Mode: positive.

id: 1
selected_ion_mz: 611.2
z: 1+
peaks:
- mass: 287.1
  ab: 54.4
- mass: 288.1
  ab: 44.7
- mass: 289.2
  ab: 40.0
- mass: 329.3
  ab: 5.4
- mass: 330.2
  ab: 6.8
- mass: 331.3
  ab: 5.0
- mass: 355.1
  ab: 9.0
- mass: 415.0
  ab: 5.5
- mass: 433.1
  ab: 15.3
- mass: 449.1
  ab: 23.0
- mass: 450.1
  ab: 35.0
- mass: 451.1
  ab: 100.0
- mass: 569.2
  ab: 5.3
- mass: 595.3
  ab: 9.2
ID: Tentative composition C27H31O16+. The call may need more than this one scan. Observed at 41.9 min. Energy setting: 35.

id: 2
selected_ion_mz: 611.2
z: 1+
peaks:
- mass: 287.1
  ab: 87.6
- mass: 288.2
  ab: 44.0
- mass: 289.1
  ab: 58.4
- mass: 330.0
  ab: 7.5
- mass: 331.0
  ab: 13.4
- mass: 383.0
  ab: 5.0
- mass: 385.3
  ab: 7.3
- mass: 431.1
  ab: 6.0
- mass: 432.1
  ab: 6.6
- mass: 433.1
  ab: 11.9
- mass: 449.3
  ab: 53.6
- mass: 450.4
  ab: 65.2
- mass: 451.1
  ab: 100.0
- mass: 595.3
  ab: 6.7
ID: Tentative composition C27H31O16+. The call may need more than this one scan. Observed at 41.9 min. Energy setting: 35.

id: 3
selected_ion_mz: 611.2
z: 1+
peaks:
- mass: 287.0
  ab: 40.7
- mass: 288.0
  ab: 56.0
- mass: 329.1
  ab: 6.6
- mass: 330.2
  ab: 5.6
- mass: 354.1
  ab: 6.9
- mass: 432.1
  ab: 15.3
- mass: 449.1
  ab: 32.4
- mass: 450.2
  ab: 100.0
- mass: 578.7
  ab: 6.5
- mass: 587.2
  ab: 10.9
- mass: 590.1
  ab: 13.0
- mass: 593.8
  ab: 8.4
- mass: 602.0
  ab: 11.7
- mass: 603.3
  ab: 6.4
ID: Tentative composition C27H31O16+. The call may need more than this one scan. Observed at 42.4 min. Energy setting: 35.

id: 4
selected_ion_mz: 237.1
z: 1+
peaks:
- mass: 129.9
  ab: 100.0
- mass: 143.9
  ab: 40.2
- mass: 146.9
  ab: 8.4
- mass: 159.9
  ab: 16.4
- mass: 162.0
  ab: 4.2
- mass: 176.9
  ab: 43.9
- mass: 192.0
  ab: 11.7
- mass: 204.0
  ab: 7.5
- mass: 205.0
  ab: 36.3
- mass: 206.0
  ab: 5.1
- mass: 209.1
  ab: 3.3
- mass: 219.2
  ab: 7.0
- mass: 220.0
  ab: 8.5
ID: Tentative composition C11H13N2O2S+. The call may need more than this one scan. Observed at 42.4 min. Energy setting: 35.

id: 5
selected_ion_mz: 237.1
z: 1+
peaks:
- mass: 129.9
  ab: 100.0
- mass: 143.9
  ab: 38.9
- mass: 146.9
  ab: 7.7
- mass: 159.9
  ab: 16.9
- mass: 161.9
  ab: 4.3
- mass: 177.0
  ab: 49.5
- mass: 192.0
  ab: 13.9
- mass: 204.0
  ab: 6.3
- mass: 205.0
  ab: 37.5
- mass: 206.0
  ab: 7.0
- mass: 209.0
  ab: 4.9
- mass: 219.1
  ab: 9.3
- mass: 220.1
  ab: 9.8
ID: Tentative composition C11H13N2O2S+. The call may need more than this one scan. Observed at 42.4 min. Energy setting: 35.

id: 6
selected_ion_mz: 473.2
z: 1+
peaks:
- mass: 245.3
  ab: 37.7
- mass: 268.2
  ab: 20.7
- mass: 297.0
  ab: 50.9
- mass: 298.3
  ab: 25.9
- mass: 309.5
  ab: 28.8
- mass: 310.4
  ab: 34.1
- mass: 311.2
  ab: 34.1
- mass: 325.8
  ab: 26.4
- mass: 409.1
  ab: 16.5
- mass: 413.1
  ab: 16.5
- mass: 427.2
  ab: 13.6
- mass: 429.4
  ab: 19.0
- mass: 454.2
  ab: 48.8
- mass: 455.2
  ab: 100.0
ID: Tentative composition C22H33O11+. The call may need more than this one scan. Observed at 42.5 min. Energy setting: 35.

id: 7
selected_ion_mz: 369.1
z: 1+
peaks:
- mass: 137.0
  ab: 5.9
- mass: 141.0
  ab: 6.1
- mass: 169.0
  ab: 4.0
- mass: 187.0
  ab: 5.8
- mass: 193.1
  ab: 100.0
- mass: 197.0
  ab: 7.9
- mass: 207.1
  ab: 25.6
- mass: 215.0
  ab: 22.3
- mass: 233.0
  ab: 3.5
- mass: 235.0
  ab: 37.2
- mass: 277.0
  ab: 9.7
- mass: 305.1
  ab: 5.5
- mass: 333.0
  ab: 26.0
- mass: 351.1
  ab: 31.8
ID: Tentative composition C17H21O9+. The call may need more than this one scan. Observed at 43.3 min. Energy setting: 35.

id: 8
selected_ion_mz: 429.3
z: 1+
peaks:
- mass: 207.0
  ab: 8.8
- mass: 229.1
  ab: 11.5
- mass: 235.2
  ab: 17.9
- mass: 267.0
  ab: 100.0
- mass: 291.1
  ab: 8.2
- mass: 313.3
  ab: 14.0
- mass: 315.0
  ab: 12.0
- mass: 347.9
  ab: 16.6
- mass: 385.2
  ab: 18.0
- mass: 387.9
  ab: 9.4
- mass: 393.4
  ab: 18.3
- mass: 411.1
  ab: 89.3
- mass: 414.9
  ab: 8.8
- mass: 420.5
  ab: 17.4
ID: Tentative composition C24H38NaO5+. The call may need more than this one scan. Observed at 44.6 min. Energy setting: 35.

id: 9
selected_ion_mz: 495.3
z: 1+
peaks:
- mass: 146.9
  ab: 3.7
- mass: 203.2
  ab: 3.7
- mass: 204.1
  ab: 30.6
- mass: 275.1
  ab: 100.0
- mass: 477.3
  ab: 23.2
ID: Tentative composition C28H39N4O4+. The call may need more than this one scan. Observed at 45.4 min. Energy setting: 35.
Chance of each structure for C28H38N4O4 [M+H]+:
O=C1CC(c2ccc(O)cc2)NCCCNCCCCN(C(=O)C=Cc2ccc(O)cc2)CCCN1 (18%)
something else (82%)

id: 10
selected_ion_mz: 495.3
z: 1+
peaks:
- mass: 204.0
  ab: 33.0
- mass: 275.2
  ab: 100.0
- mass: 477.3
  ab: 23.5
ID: Tentative composition C28H39N4O4+. The call may need more than this one scan. Observed at 45.5 min. Energy setting: 35.
Chance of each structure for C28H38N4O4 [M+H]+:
O=C1CC(c2ccc(O)cc2)NCCCNCCCCN(C(=O)C=Cc2ccc(O)cc2)CCCN1 (18%)
something else (82%)

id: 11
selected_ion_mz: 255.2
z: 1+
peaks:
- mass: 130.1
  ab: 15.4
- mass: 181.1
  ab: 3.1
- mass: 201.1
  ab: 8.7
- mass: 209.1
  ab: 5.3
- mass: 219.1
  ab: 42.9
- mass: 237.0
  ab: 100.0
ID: Tentative composition C14H23O4+. The call may need more than this one scan. Observed at 46.5 min. Energy setting: 35.

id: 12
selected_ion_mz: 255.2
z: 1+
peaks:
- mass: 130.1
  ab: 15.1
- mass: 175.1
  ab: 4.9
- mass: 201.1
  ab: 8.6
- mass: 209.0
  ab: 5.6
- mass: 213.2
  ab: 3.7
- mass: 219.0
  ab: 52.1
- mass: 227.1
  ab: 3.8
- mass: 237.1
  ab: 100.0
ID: Tentative composition C14H23O4+. The call may need more than this one scan. Observed at 46.7 min. Energy setting: 35.

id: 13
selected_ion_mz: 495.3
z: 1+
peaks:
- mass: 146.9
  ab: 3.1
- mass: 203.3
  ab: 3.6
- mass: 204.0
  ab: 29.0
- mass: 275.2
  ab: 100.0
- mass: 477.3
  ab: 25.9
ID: Tentative composition C28H39N4O4+. The call may need more than this one scan. Observed at 47.4 min. Energy setting: 35.
Chance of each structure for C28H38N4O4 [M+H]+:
O=C1CC(c2ccc(O)cc2)NCCCNCCCCN(C(=O)C=Cc2ccc(O)cc2)CCCN1 (18%)
something else (82%)

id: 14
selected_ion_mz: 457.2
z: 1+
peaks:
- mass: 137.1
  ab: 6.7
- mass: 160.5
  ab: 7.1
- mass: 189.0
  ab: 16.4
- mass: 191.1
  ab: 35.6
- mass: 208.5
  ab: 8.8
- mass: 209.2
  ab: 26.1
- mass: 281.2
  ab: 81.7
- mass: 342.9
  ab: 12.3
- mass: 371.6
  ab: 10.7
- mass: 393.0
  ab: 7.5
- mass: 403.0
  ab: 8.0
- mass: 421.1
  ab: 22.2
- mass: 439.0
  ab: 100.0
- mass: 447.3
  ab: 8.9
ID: Tentative composition C22H33O10+. The call may need more than this one scan. Observed at 48.8 min. Energy setting: 35.

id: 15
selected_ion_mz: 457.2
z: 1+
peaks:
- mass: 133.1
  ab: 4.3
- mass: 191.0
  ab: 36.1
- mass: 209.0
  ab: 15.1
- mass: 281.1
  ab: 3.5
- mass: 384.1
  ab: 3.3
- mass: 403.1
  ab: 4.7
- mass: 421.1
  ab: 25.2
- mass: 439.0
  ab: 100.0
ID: Tentative composition C22H33O10+. The call may need more than this one scan. Observed at 48.9 min. Energy setting: 35.

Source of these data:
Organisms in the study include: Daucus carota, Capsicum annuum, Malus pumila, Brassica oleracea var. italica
Mass spectrometer: LTQ-FT (Thermo Fisher Scientific)
Sample: isolate: KDRI2022_SE62_KP002; organism: Brassica oleracea var. italica; tissue: stalk and floret
Project: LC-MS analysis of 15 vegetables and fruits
